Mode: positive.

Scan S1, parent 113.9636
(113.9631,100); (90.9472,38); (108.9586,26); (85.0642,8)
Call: Likely iron adduct ion: FeC2H4NO+. This scan alone may not settle the call. Confidence 0.94. Retention time: 0.9 min.

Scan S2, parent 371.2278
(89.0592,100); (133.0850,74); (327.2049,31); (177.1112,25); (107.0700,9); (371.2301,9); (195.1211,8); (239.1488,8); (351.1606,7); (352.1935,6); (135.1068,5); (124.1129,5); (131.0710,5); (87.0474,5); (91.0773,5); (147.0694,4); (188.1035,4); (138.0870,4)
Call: Best ion formula, uncertain: C16H35O9+. This scan alone may not settle the call. Confidence 0.87. Retention time: 0.6 min.
Assigned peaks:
89.0592 C4H9O2+
107.0700 C4H11O3+
131.0710 C6H11O3+
177.1112 C8H17O4+
239.1488 C10H23O6+
371.2301 C16H35O9+ (precursor)

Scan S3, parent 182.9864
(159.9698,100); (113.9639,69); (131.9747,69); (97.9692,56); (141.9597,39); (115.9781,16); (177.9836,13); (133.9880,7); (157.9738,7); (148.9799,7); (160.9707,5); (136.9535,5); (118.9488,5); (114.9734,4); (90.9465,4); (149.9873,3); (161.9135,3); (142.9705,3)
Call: Likely inorganic or metal-containing ion. Confidence 0.80. Retention time: 1.3 min.

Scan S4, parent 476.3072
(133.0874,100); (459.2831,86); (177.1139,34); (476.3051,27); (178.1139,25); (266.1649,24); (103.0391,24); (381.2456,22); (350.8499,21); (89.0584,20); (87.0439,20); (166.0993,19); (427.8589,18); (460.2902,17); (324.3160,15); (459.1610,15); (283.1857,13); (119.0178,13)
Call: Best ion formula, uncertain: C20H46NO11+. Retention time: 1.1 min.

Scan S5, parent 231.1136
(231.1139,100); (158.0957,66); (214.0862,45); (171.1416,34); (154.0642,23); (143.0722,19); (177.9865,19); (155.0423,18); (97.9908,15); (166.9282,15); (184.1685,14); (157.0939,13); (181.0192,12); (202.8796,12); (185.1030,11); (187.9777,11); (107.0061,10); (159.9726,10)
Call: Ion C13H15N2O2+, likely [M+H]+ of C13H14N2O2; structure open. Retention time: 1.0 min.

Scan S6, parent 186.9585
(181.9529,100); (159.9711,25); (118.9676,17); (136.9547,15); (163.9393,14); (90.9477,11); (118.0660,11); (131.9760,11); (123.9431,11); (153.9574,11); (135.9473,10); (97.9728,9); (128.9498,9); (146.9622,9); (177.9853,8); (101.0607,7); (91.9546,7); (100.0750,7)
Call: Not annotated. Retention time: 0.5 min.

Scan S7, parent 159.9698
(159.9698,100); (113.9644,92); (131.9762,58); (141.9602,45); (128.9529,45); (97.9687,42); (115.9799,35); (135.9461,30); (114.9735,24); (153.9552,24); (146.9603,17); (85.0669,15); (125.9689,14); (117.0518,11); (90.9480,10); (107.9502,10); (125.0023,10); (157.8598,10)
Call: Likely inorganic or metal-containing ion. Confidence 0.80. Retention time: 1.2 min.

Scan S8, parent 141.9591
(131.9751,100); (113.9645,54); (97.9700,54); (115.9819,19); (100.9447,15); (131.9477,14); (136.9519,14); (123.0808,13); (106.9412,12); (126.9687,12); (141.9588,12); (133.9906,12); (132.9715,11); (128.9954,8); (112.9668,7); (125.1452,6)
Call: Likely inorganic or metal-containing ion. Confidence 0.80. Retention time: 0.9 min.

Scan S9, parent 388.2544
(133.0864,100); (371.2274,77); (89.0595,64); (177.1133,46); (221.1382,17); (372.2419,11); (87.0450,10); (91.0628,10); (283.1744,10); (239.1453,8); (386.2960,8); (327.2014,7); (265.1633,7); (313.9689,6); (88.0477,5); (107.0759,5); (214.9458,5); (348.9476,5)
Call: [M+NH4]+ of C16H34O9, probably Octaethylene glycol, OCCOCCOCCOCCOCCOCCOCCOCCO. Confidence 0.87. Retention time: 0.6 min.
Assigned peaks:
87.0450 C4H7O2+
89.0595 C4H9O2+ (*CCOCCO)
133.0864 C6H13O3+ (*CCOCCOCCO)
177.1133 C8H17O4+ (*CCOCCOCCOCCO)
283.1744 C12H27O7+ (*OCCOCCOCCOCCOCCOCCO)
327.2014 C14H31O8+ (*OCCOCCOCCOCCOCCOCCOCCO)
371.2274 C16H35O9+ (loss of NH3)
Structure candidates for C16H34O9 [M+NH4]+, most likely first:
Octaethylene glycol, OCCOCCOCCOCCOCCOCCOCCOCCO (0.87)
something else (0.13)

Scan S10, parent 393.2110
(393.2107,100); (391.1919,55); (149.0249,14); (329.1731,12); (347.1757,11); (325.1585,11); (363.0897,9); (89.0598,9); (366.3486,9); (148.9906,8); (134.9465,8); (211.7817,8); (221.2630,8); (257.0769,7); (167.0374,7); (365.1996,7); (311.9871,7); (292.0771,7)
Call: Best ion formula, uncertain: C16H34NaO9+. Another ion of the same compound would help confirm this. Retention time: 1.4 min.

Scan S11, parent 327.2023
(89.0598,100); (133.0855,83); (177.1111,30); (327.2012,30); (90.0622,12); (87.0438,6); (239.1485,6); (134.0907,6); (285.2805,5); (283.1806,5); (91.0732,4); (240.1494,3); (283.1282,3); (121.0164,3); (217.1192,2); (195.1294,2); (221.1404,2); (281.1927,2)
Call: [M+H]+ of C14H30O8: heptaethylene glycol, OCCOCCOCCOCCOCCOCCOCCO. This scan alone may not settle the call. Confidence 0.93. Retention time: 0.6 min.
Assigned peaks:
87.0438 C4H7O2+
89.0598 C4H9O2+ (*CCOCCO)
133.0855 C6H13O3+ (*CCOCCOCCO)
239.1485 C10H23O6+ (*OCCOCCOCCOCCOCCO)
327.2012 C14H31O8+ (precursor)
Structure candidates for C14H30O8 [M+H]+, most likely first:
heptaethylene glycol, OCCOCCOCCOCCOCCOCCOCCO (0.93)
something else (0.07)

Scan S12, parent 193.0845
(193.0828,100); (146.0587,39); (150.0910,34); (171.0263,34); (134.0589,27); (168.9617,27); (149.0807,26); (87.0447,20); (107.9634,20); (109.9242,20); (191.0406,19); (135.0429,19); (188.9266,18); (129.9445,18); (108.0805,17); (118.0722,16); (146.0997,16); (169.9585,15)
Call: Best ion formula, uncertain: C11H13O3+. The call may need more than this one scan. Retention time: 0.9 min.

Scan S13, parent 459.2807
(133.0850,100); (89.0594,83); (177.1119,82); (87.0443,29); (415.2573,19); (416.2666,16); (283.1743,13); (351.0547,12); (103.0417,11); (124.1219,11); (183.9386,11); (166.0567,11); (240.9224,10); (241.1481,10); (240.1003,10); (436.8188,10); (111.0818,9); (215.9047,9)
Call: Composition C20H43O11+; not identified further. Confidence 1.00. Retention time: 1.1 min.
Assigned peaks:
87.0443 C4H7O2+
89.0594 C4H9O2+
177.1119 C8H17O4+
240.1003 C12H16O5+•
283.1743 C12H27O7+

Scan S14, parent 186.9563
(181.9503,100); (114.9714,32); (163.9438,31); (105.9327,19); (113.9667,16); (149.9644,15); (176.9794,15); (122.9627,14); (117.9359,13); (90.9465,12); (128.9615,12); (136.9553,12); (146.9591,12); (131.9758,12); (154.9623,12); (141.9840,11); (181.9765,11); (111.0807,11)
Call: Likely inorganic or metal-containing ion. This scan alone may not settle the call. Confidence 0.78. Retention time: 0.9 min.

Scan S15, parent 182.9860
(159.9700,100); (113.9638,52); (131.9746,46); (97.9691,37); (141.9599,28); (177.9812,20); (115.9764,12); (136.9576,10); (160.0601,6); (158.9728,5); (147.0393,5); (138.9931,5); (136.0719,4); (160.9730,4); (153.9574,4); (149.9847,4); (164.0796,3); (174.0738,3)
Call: Likely inorganic or metal-containing ion. Confidence 0.80. Retention time: 0.7 min.

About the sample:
Organism or sample type: Homo sapiens
Instrument: maXis
Extract: 90% ethanol
Material: feces (swab extract)
Project: AMG 500 09202016
MassIVE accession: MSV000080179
